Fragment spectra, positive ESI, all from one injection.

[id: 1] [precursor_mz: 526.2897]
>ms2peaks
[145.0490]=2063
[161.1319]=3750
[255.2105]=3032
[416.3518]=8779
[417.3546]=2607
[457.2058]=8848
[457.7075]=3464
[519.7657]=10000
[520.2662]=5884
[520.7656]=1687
By mass alone: 161.1319 C12H17+. No confident formula. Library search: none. Retention time: 143 s.

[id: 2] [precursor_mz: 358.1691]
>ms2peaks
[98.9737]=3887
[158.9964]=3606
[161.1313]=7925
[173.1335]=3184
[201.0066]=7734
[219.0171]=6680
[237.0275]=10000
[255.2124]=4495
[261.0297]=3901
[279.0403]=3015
Probably not a sample metabolite as such: calcium adduct ion, CaC10H30N4O7+. (p = 0.55). Retention time: 144 s.

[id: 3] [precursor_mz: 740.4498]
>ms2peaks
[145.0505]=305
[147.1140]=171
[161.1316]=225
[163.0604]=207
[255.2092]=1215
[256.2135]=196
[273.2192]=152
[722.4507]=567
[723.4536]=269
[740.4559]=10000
By mass alone: 161.1316 C12H17+, 145.0505 C7H5N4+. No confident formula. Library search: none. Retention time: 148 s.

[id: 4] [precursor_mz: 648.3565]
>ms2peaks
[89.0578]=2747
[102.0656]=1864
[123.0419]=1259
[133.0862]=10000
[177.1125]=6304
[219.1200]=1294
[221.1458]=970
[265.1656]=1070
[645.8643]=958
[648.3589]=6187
By mass alone: 133.0862 C6H13O3+, 102.0656 C3H8N3O+. Often a marker: 133.0862 (polyethylene glycol unit); isomers are possible. No confident formula. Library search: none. Retention time: 149 s.

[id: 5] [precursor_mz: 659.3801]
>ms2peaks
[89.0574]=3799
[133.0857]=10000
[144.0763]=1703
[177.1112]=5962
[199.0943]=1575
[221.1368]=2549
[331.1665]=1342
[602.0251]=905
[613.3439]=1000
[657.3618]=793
Precursor loses C2H6O to 613.3439. By mass alone: 144.0763 C5H10N3O2+, 133.0857 C6H13O3+. Often a marker: 133.0857 (polyethylene glycol unit); isomers are possible. No confident formula. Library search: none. Retention time: 150 s.

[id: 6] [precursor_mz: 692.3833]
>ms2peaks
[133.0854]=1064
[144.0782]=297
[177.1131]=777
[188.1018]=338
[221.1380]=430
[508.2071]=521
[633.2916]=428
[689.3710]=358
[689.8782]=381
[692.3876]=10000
By mass alone: 133.0854 C6H13O3+. Often a marker: 133.0854 (polyethylene glycol unit); isomers are possible. No confident formula. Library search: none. Retention time: 151 s.

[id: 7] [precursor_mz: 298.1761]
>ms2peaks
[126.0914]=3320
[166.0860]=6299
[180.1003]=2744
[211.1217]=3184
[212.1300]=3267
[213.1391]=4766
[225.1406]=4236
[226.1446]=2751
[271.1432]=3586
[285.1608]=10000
By mass alone: 126.0914 C7H12NO+. No confident formula. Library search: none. Retention time: 153 s.

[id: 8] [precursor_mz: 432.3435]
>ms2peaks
[112.0751]=893 "C6H10NO+"
[124.1117]=292
[161.1314]=732 "C12H17+"
[255.2085]=536
[273.2199]=751 "C19H29O+"
[274.2256]=253
[396.3264]=272
[414.3365]=10000 "C27H44NO2+"
[415.3399]=2281
[416.3459]=1042
Tentatively CC1CNC2C(C)C3C(CC4C5CCC6CC(O)CCC6(C)C5CCC43C)OC2(O)C1 or a related isomer (C27H45NO3, [M+H]+). Likely class: Steroids and steroid derivatives. (p = 0.51). Retention time: 176 s.
Ranked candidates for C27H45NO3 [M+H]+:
- CC1CNC2C(C)C3C(CC4C5CCC6CC(O)CCC6(C)C5CCC43C)OC2(O)C1 (19%)
- CC1CNC2(CC1O)OC1CC3C4CCC5CC(O)CCC5(C)C4CCC3(C)C1C2C (6%)
- Peimine, CC1CCC2N(C1)CC1C3CC4C(CC(O)C5CC(O)CCC54C)C3CCC1C2(C)O (3%)
- not listed (72%)

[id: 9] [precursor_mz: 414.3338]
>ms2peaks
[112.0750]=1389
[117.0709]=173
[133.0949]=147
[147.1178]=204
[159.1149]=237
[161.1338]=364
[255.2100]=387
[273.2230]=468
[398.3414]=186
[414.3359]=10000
Ion formula C27H44NO2+; adduct and structure open. A better scan would help confirm this. Retention time: 177 s.

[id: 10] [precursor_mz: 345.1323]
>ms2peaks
[121.0645]=192
[165.0702]=2047 "C13H9+"
[166.0773]=7549 "C13H10+•"
[167.0802]=811
[193.0774]=368
[201.0458]=10000 "C13H10Cl+"
[202.0502]=1423
[203.0050]=176
[203.0440]=2135
[204.0463]=327
Tentatively De(carboxymethoxy) cetirizine acetic acid, O=C(O)CN1CCN(C(c2ccccc2)c2ccc(Cl)cc2)CC1 or a related isomer (C19H21ClN2O2, [M+H]+). Likely class: Benzene and substituted derivatives. (p = 0.53). Retention time: 179 s.
Ranked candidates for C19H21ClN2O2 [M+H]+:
- De(carboxymethoxy) cetirizine acetic acid, O=C(O)CN1CCN(C(c2ccccc2)c2ccc(Cl)cc2)CC1 (46%)
- not listed (54%)

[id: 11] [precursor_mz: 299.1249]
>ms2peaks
[103.0525]=1092
[105.0678]=2417
[107.0491]=10000 "C7H7O+"
[133.0639]=7754 "C9H9O+"
[134.0692]=1078
[145.0631]=3694
[146.0695]=842
[149.0614]=842
[245.0969]=983
[248.0888]=853
[M+H]+ of C18H18O4, probably Enterolactone, O=C1OCC(Cc2cccc(O)c2)C1Cc1cccc(O)c1. Likely class: Furanoid lignans. A better scan would help confirm this. (p = 0.85). Retention time: 179 s.
Ranked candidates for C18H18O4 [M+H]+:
- Enterolactone, O=C1OCC(Cc2cccc(O)c2)C1Cc1cccc(O)c1 (85%)
- not listed (15%)

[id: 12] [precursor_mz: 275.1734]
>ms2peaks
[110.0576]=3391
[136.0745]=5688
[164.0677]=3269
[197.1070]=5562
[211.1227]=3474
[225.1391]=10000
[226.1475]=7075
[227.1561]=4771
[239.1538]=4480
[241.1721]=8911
Probably not a sample metabolite as such: calcium adduct ion, CaC13H28N2Na+. (p = 0.65). Retention time: 180 s.

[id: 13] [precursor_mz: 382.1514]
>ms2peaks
[95.0496]=311
[123.0450]=300
[134.0474]=296
[182.0494]=10000 "C6H8N5S+"
[183.0502]=865
[184.0456]=328
[194.0492]=2812 "C7H8N5S+"
[227.0523]=276
[250.1110]=4580 "C11H16N5S+"
[251.1149]=576
Tentatively CSc1nc(NCC=C(C)C)c2ncn(C3OC(CO)C(O)C3O)c2n1 or a related isomer (C16H23N5O4S, [M+H]+). (p = 0.53). Retention time: 180 s.
Ranked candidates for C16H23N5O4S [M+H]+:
- CSc1nc(NCC=C(C)C)c2ncn(C3OC(CO)C(O)C3O)c2n1 (45%)
- not listed (55%)

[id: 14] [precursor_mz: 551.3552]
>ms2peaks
[299.1753]=1692 "C18H23N2O2+"
[300.1827]=3657 "C18H24N2O2+•"
[301.1902]=6416 "C18H25N2O2+"
[302.1937]=1191
[425.2663]=576 "C27H37O4+"
[426.2743]=10000 "C25H36N3O3+"
[427.2770]=3000
[428.2821]=400
[549.3437]=483
[551.3582]=4749 "precursor"
Best ion formula, uncertain: C32H47N4O4+. (p = 0.50). Retention time: 182 s.

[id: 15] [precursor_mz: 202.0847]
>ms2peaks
[103.0522]=2224
[104.0583]=682
[115.0538]=3076 "C9H7+"
[117.0685]=4792 "C9H9+"
[127.0527]=2468
[128.0603]=560
[145.0645]=10000 "C10H9O+"
[146.0673]=1365
[155.0602]=8608
[156.0637]=1963
Best ion formula, uncertain: C12H12NO2+. The call may need more than this one scan. (p = 0.63). Retention time: 191 s.

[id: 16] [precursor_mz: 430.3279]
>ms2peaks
[112.0747]=1677 "C6H10NO+"
[124.1110]=410 "C8H14N+"
[145.1003]=456 "C11H13+"
[161.1312]=1133 "C12H17+"
[255.2078]=499
[271.2057]=1063 "C19H27O+"
[412.3200]=10000 "C27H42NO2+"
[413.3237]=2717
[414.3338]=4556
[415.3420]=721
C27H44NO3+; most likely C27H43NO3 as [M+H]+. No structure assigned. (p = 0.84). Retention time: 191 s.

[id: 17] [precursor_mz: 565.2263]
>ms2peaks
[121.0645]=1027 "C8H9O+"
[164.0703]=826 "C9H10NO2+"
[237.0899]=1716 "C16H13O2+"
[247.0751]=2769 "C17H11O2+"
[248.0805]=964
[263.0701]=2498 "C17H11O3+"
[265.0855]=10000 "C17H13O3+"
[266.0898]=1483
[291.0648]=5308 "C18H11O4+"
[402.1703]=1627 "C25H24NO4+"
Tentatively O=C(C=Cc1ccc2c(c1)C(C(=O)NCCc1ccc(O)cc1)C(c1ccc(O)cc1)O2)NCCc1ccc(O)cc1 or a related isomer (C34H32N2O6, [M+H]+). Likely class: 2-arylbenzofuran flavonoids. (p = 0.53). Retention time: 192 s.
Ranked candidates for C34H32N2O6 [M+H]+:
- O=C(C=Cc1ccc2c(c1)C(C(=O)NCCc1ccc(O)cc1)C(c1ccc(O)cc1)O2)NCCc1ccc(O)cc1 (44%)
- not listed (56%)

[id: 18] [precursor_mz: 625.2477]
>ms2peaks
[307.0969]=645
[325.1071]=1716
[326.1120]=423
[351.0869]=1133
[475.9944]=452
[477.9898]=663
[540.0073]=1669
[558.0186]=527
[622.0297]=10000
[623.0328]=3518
Ion formula C36H37N2O8+; adduct and structure open. Some main peaks are unassigned, so the spectrum may be mixed. Retention time: 195 s.

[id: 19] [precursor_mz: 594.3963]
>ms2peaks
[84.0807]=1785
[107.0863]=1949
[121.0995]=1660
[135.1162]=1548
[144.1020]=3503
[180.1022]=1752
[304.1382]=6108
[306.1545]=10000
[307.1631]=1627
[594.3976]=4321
By mass alone: 144.1020 C7H14NO2+, 135.1162 C10H15+, 84.0807 C5H10N+. Often a marker: 84.0807 (lysine or pipecolate immonium); isomers are possible. No confident formula. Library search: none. Retention time: 211 s.

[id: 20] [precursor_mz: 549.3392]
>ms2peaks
[257.1653]=3857 "C16H21N2O+"
[285.1581]=3840 "C17H21N2O2+"
[299.1716]=3970 "C13H23N4O4+"
[300.1813]=10000 "C18H24N2O2+•"
[301.1832]=2661
[423.2487]=1284 "C25H33N3O3+•"
[424.2580]=9126 "C25H34N3O3+"
[425.2604]=5107
[547.3631]=1436
[549.3441]=9380 "precursor"
Best ion formula, uncertain: C32H45N4O4+. (p = 0.62). Retention time: 212 s.

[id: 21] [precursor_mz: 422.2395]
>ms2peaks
[108.0798]=600 "C7H10N+"
[130.0640]=10000 "C9H8N+"
[131.0678]=981
[150.0881]=516
[168.1017]=3323 "C9H14NO2+"
[180.1012]=3491 "C10H14NO2+"
[181.1039]=432
[286.0276]=881
[293.1844]=453 "C16H25N2O3+"
[385.3089]=506
C25H32N3O3+; most likely C25H31N3O3 as [M+H]+. No structure assigned. (p = 0.88). Retention time: 214 s.

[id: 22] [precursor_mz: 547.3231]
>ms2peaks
[243.1508]=143
[255.1491]=4619 "C16H19N2O+"
[256.1525]=804
[257.1642]=164
[271.1443]=343
[362.2235]=405
[422.2431]=10000 "C25H32N3O3+"
[423.2474]=2791
[424.2487]=393
[547.3254]=1168 "precursor"
C32H43N4O4+; most likely C32H42N4O4 as [M+H]+. No structure assigned. (p = 0.80). Retention time: 216 s.

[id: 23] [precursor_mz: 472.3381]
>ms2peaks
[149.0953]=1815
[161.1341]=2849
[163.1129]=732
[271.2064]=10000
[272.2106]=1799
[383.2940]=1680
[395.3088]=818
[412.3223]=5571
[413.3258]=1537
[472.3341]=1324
Ion formula C29H46NO4+; adduct and structure open. A better scan would help confirm this. Retention time: 224 s.

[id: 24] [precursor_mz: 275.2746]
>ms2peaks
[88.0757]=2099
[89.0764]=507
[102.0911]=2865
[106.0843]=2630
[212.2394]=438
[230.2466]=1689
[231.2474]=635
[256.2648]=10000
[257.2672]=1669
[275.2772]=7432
No confident formula. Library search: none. Retention time: 225 s.

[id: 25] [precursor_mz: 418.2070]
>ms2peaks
[130.0642]=10000 "C9H8N+"
[133.1008]=1508 "C10H13+"
[145.1027]=1555
[173.1339]=1152
[215.1801]=1152
[229.1355]=4438
[289.1558]=6694 "C19H19N3+•"
[290.1588]=1555
[301.1579]=2479 "C22H21O+"
[302.1503]=1316 "C16H20N3O3+"
Best ion formula, uncertain: C25H28N3O3+. A better scan would help confirm this. (p = 0.62). Retention time: 236 s.

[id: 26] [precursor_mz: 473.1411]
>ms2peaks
[119.0851]=910 "C9H11+"
[131.0860]=818 "C10H11+"
[149.1324]=754 "C11H17+"
[175.1460]=1581
[187.1492]=1146
[189.1629]=1683 "C14H21+"
[197.1365]=769
[201.1646]=2445
[205.1602]=2747
[473.1454]=10000 "precursor"
Ion formula C22H27ClN2NaO6+; adduct and structure open. This ion alone may not settle the call. (p = 0.97). Retention time: 237 s.

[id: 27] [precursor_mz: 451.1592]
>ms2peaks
[86.0592]=4099 "C4H8NO+"
[176.0326]=2783
[208.0603]=5674 "C10H10NO4+"
[240.1042]=3132
[244.0503]=2067
[260.0466]=5195 "C14H11ClNO2+"
[288.0410]=10000 "C15H11ClNO3+"
[316.0728]=2991 "C17H15ClNO3+"
[334.0843]=6626 "C17H17ClNO4+"
[336.0818]=2031
Tentatively N-acetylamlodipine, CCOC(=O)C1=C(COCCNC(C)=O)NC(C)=C(C(=O)OC)C1c1ccccc1Cl or a related isomer (C22H27ClN2O6, [M+H]+). (p = 0.51). Retention time: 238 s.
Ranked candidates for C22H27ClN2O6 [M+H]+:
- N-acetylamlodipine, CCOC(=O)C1=C(COCCNC(C)=O)NC(C)=C(C(=O)OC)C1c1ccccc1Cl (43%)
- not listed (57%)

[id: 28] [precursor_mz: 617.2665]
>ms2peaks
[283.0219]=10000
[284.0250]=853
[331.9548]=969
[335.2570]=4348 "C21H35O3+"
[336.2628]=1669
[393.9723]=859
[455.9771]=1224
[477.9847]=1498
[539.9897]=2302
[558.0195]=1553
C27H47NaO12P+; most likely C27H47O12P as [M+Na]+. No structure assigned. Likely class: Glycerophospholipids. A better scan would help confirm this. (p = 0.90). Retention time: 246 s.

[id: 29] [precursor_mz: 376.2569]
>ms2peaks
[147.1182]=496
[208.1433]=823 "C11H18N3O+"
[209.1277]=2727 "C11H17N2O2+"
[218.1291]=936
[275.1758]=1160 "C16H23N2O2+"
[292.2016]=3440 "C16H26N3O2+"
[293.1879]=1787
[302.1858]=3704 "C17H24N3O2+"
[303.1883]=582
[376.2592]=10000 "precursor"
Tentatively CC(C)(C)C(=O)Nc1cc(NC(=O)C(C)(C)C)cc(NC(=O)C(C)(C)C)c1 or a related isomer (C21H33N3O3, [M+H]+). Likely class: Benzene and substituted derivatives. (p = 0.52). Retention time: 251 s.
Ranked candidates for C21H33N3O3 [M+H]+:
- CC(C)(C)C(=O)Nc1cc(NC(=O)C(C)(C)C)cc(NC(=O)C(C)(C)C)c1 (40%)
- not listed (60%)

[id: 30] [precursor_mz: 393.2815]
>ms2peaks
[209.1295]=528
[218.1311]=237
[275.1750]=255
[292.1991]=957
[293.1869]=871
[294.1912]=244
[302.1857]=1102 "C19H26O3+•"
[303.1868]=357
[376.2592]=10000 "C21H34N3O3+"
[377.2626]=1798
Tentatively CC(C)(C)C(=O)Nc1cc(NC(=O)C(C)(C)C)cc(NC(=O)C(C)(C)C)c1 or a related isomer (C21H33N3O3, [M+NH4]+). (p = 0.52). Retention time: 252 s.
Ranked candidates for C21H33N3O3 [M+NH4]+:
- CC(C)(C)C(=O)Nc1cc(NC(=O)C(C)(C)C)cc(NC(=O)C(C)(C)C)c1 (39%)
- N-[3,5-bis(2-methylbutanoylamino)phenyl]-2-methylbutanamide, CCC(C)C(=O)Nc1cc(NC(=O)C(C)CC)cc(NC(=O)C(C)CC)c1 (5%)
- not listed (56%)

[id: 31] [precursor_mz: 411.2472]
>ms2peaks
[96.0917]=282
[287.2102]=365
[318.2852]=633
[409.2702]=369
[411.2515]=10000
Ion formula C24H36NaO4+; adduct and structure open. This ion alone may not settle the call. Retention time: 265 s.

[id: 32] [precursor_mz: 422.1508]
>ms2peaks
[201.0827]=428
[242.1098]=751
[256.1254]=719
[270.1400]=10000 "C16H17FN3+"
[271.1431]=1923
[284.1561]=2333
[342.1617]=937
[343.1678]=383
[344.1774]=1212 "C19H23FN3O2+"
[422.1543]=3652 "precursor"
Tentatively CC(C)c1nc(N(C)S(C)(=O)=O)nc(-c2ccc(F)cc2)c1C=CC1OCCO1 or a related isomer (C20H24FN3O4S, [M+H]+). (p = 0.52). Retention time: 283 s.

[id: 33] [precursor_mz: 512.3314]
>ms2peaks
[86.0959]=396
[104.1059]=2844 "C5H14NO+"
[105.1076]=431
[124.9978]=575
[184.0729]=10000 "C5H15NO4P+"
[185.0759]=1130
[195.0980]=326
[203.0681]=386
[210.0834]=335
[258.1016]=361
Tentatively the lipid LPC 16:0;O (C24H50NO8P, [M+H]+). (p = 0.94). Retention time: 284 s.

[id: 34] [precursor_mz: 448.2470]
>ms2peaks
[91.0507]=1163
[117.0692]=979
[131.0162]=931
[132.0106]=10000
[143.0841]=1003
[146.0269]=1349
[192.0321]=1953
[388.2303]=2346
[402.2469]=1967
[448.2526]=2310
By mass alone: 117.0692 C9H9+. No confident formula. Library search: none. Retention time: 285 s.

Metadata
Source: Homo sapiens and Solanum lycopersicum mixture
Instrument: maXis
Run details: extract: 70/30 methanol/water, SPE Oasis HLB; material: mixture of human serum (NIST SRM 1950), human fecal extracts and tomato seedling extract; serum percent: 25
Title: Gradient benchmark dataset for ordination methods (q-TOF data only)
